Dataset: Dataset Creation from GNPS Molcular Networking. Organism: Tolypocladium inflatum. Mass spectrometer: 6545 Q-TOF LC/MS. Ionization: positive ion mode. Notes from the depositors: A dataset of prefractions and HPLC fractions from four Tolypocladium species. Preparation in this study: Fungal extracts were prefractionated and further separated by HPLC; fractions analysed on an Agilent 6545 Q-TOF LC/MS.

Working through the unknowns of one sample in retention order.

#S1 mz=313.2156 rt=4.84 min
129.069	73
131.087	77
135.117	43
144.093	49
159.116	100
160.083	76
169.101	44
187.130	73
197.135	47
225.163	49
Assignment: Likely formula C21H28O2 ([M+H]+, ion C21H29O2+). Estimated probability 0.79.
Structure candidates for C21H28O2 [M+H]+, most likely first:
- dydrogesterone, CC(=O)C1CCC2C3C=CC4=CC(=O)CCC4(C)C3CCC12C, p=24%
- CC(=O)C1CCC2C3C(C=O)=C4C=CCCC4(C)C3CCC12C, p=14%
- C=CC12CC(O)C(=C)C=C1CCC1C3CCC(=O)C3(C)CCC12, p=10%
- not listed, p=52%

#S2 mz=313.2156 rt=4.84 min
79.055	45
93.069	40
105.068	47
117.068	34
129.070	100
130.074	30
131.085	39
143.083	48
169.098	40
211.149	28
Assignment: Likely formula C21H28O2 ([M+H]+, ion C21H29O2+).

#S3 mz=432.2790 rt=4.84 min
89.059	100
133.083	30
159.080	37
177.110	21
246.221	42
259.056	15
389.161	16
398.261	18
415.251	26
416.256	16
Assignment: Composition C18H42NO10+; not identified further. This scan alone may not settle the call.

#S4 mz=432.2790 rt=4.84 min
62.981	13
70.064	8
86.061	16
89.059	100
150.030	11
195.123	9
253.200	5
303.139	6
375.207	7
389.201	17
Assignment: Likely Nonaethylene glycol, OCCOCCOCCOCCOCCOCCOCCOCCOCCO (C18H38O10, [M+NH4]+). This scan alone may not settle the call. Estimated probability 0.79.
Structure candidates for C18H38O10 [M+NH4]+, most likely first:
- Nonaethylene glycol, OCCOCCOCCOCCOCCOCCOCCOCCOCCO, p=79%
- not listed, p=21%

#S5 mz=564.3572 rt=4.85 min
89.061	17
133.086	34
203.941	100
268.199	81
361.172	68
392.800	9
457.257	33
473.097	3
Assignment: Ion formula probably C24H54NO13+. This scan alone may not settle the call. Much of the strong signal is not assigned to this ion.

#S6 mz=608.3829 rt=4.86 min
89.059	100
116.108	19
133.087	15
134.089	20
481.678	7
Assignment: [M+NH4]+ of C26H54O14; best candidate, uncertain: HO-PEG13-OH, OCCOCCOCCOCCOCCOCCOCCOCCOCCOCCOCCOCCOCCO. Likely class: Organooxygen compounds. Estimated probability 0.65.
Structure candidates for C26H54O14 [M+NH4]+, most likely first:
- HO-PEG13-OH, OCCOCCOCCOCCOCCOCCOCCOCCOCCOCCOCCOCCOCCO, p=65%
- not listed, p=35%

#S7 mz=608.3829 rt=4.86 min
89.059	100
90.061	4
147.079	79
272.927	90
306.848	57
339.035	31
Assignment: [M+NH4]+ of C26H54O14; best candidate, uncertain: HO-PEG13-OH, OCCOCCOCCOCCOCCOCCOCCOCCOCCOCCOCCOCCOCCO. Likely class: Organooxygen compounds. This scan alone may not settle the call. Estimated probability 0.61.
Structure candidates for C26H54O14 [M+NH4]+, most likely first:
- HO-PEG13-OH, OCCOCCOCCOCCOCCOCCOCCOCCOCCOCCOCCOCCOCCO, p=61%
- not listed, p=39%

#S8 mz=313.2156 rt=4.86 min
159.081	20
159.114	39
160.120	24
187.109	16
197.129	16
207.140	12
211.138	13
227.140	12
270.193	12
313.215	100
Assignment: Ion formula probably C21H29O2+. Much of the strong signal is not assigned to this ion.

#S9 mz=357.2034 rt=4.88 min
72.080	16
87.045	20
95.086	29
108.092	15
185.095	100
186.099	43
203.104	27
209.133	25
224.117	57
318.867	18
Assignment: Ion formula probably C20H30NaO4+. This scan alone may not settle the call. Estimated probability 0.88.

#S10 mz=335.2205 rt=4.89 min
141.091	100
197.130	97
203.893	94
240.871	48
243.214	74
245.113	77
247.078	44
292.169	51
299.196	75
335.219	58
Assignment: Ion formula probably C20H31O4+. Much of the strong signal is not assigned to this ion.

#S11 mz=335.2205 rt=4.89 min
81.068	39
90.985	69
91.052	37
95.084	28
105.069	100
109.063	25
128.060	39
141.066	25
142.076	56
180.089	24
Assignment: Ion formula probably C20H31O4+. Much of the strong signal is not assigned to this ion.

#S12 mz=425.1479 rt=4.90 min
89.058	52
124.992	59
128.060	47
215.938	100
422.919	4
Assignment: Ion formula probably C21H26KN2O5+. This ion alone may not settle the call. Much of the strong signal is not assigned to this ion.

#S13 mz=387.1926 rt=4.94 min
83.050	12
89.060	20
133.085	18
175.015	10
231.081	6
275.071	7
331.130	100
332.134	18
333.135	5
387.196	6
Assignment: Ion formula probably C21H27N2O5+. Estimated probability 0.76.

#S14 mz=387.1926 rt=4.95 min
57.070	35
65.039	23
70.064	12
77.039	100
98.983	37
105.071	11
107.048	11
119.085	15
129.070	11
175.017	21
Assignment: Ion formula probably C21H27N2O5+. This scan alone may not settle the call. Estimated probability 0.74.

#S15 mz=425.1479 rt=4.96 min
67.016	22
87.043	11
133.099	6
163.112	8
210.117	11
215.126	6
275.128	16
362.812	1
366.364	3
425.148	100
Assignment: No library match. No formula scored well. Small ions: 163.112 C11H15O+, 87.043 C4H7O2+.
